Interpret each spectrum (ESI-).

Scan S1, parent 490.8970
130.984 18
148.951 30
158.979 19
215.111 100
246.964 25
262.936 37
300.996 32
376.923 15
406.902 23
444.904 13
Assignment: Reads as inorganic or metal-containing ion. The spectrum may be mixed. Observed at 71 s. CE 40.

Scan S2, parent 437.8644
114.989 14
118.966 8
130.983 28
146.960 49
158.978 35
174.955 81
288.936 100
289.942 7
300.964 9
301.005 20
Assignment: Reads as inorganic or metal-containing ion. Observed at 70 s. CE 40.

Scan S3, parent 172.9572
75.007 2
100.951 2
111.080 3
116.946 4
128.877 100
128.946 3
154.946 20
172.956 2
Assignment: Reads as inorganic or metal-containing ion. The spectrum may be mixed. Observed at 65 s. CE 40.

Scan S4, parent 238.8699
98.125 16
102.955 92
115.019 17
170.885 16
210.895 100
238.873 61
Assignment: Reads as inorganic or metal-containing ion. The spectrum may be mixed. Observed at 62 s. CE 40.

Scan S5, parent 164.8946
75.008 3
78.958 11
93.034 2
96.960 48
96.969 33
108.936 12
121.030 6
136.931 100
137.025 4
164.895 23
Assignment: Reads as inorganic or metal-containing ion. The spectrum may be mixed. Observed at 64 s. CE 40.

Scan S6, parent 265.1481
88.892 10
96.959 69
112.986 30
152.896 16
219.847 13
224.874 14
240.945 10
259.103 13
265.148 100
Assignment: Tentative composition C12H25O4S-. A better scan would help confirm this. The spectrum may be mixed. Observed at 58 s. CE 40.

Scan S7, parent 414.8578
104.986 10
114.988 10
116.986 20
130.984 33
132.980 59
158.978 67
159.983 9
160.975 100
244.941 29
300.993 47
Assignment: Reads as inorganic or metal-containing ion. Observed at 73 s. CE 40.

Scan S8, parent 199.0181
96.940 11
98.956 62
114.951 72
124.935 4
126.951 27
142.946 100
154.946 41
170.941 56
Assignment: Reads as inorganic or metal-containing ion. The spectrum may be mixed. Observed at 57 s. CE 40.

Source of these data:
Source: Triticum aestivum
Instrument: Thermo Q Exactive HF-X Orbitrap
Preparation in this study: Grains (100 mg) ground in liquid nitrogen, extracted with 80% methanol, diluted to 53% methanol. Hypersil Gold C18 column, 12-min gradient, Q Exactive HF-X, positive and negative polarity.
Material: grain
Strain: Zhoumai 22
Extract: 80% methanol
Method: negative polarity, C18
Run details: sample source: wheat grains
Title: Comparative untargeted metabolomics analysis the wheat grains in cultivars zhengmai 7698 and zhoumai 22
